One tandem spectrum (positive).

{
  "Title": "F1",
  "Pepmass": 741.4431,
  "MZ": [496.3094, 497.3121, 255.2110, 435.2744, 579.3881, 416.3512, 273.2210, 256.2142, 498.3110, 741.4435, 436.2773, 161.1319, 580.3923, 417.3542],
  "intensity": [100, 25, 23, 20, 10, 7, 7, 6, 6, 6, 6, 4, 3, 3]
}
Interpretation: Tentative composition C39H65O13+. RT = 4.6 min

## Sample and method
Source given for the study: food metagenome
Instrument: maXis
Preparation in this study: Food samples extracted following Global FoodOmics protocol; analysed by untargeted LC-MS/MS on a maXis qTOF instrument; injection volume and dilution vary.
Method: dilution 1x
Material: ground cherry
Dataset: GFOP - subsets - Qemistree
